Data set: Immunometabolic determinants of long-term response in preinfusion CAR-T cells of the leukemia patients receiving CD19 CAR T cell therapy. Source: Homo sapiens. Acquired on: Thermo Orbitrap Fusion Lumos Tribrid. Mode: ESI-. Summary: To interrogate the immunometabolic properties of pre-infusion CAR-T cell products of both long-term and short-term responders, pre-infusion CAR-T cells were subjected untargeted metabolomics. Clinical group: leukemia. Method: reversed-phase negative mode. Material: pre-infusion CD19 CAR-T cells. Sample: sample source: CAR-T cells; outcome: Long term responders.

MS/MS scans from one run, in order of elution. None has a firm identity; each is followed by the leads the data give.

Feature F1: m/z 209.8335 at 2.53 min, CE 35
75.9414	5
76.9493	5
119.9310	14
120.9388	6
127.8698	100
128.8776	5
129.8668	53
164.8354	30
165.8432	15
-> Reads as inorganic or metal-containing ion.

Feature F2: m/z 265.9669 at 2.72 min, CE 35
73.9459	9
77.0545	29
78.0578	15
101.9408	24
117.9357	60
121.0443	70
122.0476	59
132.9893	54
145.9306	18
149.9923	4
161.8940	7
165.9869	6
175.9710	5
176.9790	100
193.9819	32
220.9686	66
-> Reads as inorganic or metal-containing ion.

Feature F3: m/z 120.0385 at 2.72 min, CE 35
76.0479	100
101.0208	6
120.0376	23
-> Tentative composition C4H7O4-. The selected precursor is its M+1 isotope peak.

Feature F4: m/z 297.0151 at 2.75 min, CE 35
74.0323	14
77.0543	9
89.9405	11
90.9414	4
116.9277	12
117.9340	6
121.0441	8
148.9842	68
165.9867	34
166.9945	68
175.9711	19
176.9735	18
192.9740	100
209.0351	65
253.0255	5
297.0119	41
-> Reads as inorganic or metal-containing ion.

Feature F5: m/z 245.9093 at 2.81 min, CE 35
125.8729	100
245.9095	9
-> Reads as inorganic or metal-containing ion.

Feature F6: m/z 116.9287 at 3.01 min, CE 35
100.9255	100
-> Reads as inorganic or metal-containing ion.

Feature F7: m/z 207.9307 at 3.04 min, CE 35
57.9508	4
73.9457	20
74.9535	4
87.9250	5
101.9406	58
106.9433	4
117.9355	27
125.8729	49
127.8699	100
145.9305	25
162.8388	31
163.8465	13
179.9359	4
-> Reads as inorganic or metal-containing ion.

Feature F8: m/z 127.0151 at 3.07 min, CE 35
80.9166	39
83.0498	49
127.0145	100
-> Ion C4H3N2O3-, likely [M-H]- of C4H4N2O3; structure open. The spectrum may be mixed.

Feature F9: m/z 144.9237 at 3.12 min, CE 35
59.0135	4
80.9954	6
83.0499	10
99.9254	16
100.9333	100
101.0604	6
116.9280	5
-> Reads as inorganic or metal-containing ion. The spectrum may be mixed.

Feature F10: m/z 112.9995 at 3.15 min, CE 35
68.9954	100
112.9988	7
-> Tentative composition C3HN2O3-. A better scan would help confirm this. Some main peaks are unassigned, so the spectrum may be mixed. The spectrum may be mixed.

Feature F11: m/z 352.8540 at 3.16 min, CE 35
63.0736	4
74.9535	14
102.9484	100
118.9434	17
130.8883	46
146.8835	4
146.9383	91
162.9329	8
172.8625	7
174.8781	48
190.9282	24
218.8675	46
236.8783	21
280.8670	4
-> Reads as inorganic or metal-containing ion.

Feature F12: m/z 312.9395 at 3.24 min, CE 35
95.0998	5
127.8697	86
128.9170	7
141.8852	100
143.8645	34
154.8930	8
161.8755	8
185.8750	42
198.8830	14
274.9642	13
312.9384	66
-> Reads as inorganic or metal-containing ion.

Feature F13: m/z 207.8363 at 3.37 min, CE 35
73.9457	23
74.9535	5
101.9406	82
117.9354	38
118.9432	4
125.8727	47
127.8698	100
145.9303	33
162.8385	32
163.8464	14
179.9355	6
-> Reads as inorganic or metal-containing ion. The spectrum may be mixed.

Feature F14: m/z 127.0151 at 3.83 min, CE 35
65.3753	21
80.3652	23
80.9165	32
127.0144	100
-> The ion is C4H3N2O3-. A better scan would help confirm this. The spectrum may be mixed.

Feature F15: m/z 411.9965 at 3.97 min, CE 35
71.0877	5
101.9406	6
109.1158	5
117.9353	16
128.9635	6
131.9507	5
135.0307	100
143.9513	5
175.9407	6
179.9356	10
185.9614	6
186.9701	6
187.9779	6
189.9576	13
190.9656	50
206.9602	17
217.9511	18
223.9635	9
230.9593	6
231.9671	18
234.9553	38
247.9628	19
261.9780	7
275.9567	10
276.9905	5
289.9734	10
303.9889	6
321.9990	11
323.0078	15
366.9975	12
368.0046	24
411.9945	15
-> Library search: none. Formula: undetermined. Mass differences fit CO2 to 368.0046.

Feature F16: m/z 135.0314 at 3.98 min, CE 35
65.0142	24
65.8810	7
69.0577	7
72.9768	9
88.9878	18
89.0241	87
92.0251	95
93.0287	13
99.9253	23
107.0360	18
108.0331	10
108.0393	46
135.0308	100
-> The ion is C5H3N4O-. May be an in-source fragment. The spectrum may be mixed.
